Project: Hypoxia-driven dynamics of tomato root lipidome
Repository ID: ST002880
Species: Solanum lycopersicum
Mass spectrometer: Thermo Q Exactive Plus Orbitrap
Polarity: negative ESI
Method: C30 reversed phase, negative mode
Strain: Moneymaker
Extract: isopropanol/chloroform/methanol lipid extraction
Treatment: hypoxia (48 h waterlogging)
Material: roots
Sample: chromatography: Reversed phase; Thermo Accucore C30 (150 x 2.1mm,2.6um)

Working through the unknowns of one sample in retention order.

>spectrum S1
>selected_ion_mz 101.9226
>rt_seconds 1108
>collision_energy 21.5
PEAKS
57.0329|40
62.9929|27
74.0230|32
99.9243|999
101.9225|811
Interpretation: Likely inorganic or metal-containing ion. This scan alone may not settle the call. The spectrum may be mixed.

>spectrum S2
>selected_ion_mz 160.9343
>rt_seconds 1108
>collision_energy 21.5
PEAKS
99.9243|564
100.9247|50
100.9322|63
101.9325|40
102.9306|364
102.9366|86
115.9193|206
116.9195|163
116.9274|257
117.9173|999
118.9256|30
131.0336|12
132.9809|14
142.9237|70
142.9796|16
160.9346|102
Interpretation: Likely inorganic or metal-containing ion. The spectrum may be mixed.

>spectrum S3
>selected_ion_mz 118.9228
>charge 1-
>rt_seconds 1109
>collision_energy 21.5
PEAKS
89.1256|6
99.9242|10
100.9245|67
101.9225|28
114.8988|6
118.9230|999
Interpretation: Likely inorganic or metal-containing ion.

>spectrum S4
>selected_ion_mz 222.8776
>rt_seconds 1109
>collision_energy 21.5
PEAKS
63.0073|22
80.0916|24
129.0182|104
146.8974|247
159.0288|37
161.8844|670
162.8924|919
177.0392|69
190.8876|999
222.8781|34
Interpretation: Likely inorganic or metal-containing ion.

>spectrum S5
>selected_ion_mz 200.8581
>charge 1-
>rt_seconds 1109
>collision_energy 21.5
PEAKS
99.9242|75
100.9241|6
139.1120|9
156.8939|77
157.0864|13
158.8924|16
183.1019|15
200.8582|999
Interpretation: Likely inorganic or metal-containing ion.

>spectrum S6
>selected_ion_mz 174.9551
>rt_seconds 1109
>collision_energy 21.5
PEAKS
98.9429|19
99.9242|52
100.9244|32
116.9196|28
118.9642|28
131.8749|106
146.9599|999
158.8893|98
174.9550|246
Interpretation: Likely inorganic or metal-containing ion. This scan alone may not settle the call.

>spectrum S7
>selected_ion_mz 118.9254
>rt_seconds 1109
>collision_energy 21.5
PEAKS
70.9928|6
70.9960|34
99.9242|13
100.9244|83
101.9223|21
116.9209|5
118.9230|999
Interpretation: Likely inorganic or metal-containing ion.

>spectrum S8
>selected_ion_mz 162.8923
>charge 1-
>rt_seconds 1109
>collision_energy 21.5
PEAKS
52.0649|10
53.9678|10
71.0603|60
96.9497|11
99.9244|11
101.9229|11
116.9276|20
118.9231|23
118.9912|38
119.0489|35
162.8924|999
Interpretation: Likely inorganic or metal-containing ion. This scan alone may not settle the call.

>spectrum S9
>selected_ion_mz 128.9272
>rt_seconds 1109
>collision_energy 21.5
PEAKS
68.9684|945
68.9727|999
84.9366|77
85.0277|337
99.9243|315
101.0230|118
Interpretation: Likely inorganic or metal-containing ion. The spectrum may be mixed.

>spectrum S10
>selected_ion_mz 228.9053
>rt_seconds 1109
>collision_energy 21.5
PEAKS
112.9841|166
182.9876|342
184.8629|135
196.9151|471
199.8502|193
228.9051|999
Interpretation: Likely inorganic or metal-containing ion.

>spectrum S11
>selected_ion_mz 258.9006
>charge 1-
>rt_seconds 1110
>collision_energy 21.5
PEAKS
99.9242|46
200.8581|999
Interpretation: Likely inorganic or metal-containing ion. This scan alone may not settle the call.

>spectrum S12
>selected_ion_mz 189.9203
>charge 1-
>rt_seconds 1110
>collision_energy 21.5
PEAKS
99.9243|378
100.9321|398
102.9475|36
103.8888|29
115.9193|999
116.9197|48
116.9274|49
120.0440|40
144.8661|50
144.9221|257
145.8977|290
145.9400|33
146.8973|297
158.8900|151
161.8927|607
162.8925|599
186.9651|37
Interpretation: Likely inorganic or metal-containing ion.

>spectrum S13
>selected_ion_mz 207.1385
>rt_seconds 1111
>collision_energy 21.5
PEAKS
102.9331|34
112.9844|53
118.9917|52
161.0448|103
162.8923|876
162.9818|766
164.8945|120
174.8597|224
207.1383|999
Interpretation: Likely inorganic or metal-containing ion. The spectrum may be mixed.

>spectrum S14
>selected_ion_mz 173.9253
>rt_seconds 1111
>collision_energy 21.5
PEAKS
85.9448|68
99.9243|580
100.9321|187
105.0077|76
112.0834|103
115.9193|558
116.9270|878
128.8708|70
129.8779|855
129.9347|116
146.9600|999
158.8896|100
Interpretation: Likely inorganic or metal-containing ion.

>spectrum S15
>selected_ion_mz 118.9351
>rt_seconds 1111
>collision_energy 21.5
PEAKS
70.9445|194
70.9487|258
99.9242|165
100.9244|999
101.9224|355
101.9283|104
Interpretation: Likely inorganic or metal-containing ion. This scan alone may not settle the call. The spectrum may be mixed.

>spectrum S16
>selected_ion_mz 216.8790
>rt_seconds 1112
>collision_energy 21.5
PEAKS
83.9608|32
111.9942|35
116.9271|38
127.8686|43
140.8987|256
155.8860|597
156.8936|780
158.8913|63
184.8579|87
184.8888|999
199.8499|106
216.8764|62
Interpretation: Likely inorganic or metal-containing ion.
